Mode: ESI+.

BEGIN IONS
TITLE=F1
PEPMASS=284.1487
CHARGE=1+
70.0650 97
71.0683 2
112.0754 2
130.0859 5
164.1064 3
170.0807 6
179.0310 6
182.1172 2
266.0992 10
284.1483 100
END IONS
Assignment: Ion formula probably C14H22NO5+. Likely class: Carboxylic acids and derivatives. tR 0.6 min.
Annotated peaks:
  70.0650: C4H8N+
  130.0859: C6H12NO2+ (loss of C8H10O3)
  170.0807: C8H12NO3+ (loss of C6H10O2)
  284.1483: C14H22NO5+ (precursor)

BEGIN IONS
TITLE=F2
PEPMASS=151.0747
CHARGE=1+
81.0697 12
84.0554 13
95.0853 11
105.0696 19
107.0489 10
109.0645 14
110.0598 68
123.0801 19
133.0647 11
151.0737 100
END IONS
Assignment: The ion is C9H11O2+. tR 0.6 min.
Annotated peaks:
  81.0697: C6H9+ (loss of C3H2O2)
  95.0853: C7H11+ (loss of C2O2)
  105.0696: C8H9+ (loss of CH2O2)
  107.0489: C7H7O+ (loss of C2H4O)
  109.0645: C7H9O+ (loss of C2H2O)
  123.0801: C8H11O+ (loss of CO)
  133.0647: C9H9O+ (loss of H2O)
  151.0737: C9H11O2+ (precursor)

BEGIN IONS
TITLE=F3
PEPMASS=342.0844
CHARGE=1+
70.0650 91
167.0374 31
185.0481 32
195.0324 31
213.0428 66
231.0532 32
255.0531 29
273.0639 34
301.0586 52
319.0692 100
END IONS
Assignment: Precursor loses C5H7NO3 to 213.0428. Fragments with one fitting formula: 70.0650 C4H8N+. Often a marker: 70.0650 (proline immonium); isomers are possible. No formula scored well. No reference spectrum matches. tR 0.7 min.

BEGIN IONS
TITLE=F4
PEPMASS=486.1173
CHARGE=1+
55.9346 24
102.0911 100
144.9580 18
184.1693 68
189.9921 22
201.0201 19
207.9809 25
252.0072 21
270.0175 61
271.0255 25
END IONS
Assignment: Fragments with one fitting formula: 102.0911 C5H12NO+. No formula scored well. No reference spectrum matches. tR 0.7 min.

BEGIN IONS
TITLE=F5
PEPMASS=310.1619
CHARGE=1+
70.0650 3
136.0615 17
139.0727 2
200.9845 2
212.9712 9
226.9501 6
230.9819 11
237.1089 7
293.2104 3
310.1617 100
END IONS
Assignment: Fragments with one fitting formula: 136.0615 C5H6N5+, 70.0650 C4H8N+. Often a marker: 136.0615 (protonated adenine), 70.0650 (proline immonium); isomers are possible. No formula scored well. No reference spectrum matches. tR 0.7 min.

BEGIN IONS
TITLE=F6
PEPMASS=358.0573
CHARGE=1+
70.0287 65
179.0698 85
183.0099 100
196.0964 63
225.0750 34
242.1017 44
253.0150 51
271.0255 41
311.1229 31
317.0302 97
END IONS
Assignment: Fragments with one fitting formula: 70.0287 C3H4NO+. No formula scored well. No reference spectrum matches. tR 0.7 min.

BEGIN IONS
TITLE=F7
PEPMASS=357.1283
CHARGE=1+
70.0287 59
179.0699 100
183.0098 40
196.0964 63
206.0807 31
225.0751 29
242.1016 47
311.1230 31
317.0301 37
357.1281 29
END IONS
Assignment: Ion formula probably C15H21N2O8+. tR 0.7 min.
Annotated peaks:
  70.0287: C3H4NO+
  179.0699: C10H11O3+ (loss of C5H10N2O5)
  196.0964: C10H14NO3+ (loss of C5H7NO5)
  206.0807: C11H12NO3+ (loss of C4H9NO5)
  225.0751: C11H13O5+ (loss of C4H8N2O3)
  242.1016: C11H16NO5+ (loss of C4H5NO3)
  311.1230: C14H19N2O6+ (loss of CH2O2)
  357.1281: C15H21N2O8+ (precursor)

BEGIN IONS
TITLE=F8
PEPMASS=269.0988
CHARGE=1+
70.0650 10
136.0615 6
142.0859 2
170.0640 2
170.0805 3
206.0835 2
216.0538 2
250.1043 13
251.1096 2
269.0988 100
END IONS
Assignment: Fragments with one fitting formula: 136.0615 C5H6N5+. Often a marker: 136.0615 (protonated adenine); isomers are possible. No formula scored well. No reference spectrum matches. tR 0.7 min.

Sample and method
Organism listed for the study: Alternaria
MS platform: Q Exactive
Study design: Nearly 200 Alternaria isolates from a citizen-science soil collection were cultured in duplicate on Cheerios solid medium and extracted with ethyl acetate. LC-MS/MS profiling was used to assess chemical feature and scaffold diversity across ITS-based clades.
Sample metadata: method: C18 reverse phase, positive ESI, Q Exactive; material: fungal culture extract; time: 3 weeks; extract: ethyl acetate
Project: Chemical and Genetic Fungal Diversity
MassIVE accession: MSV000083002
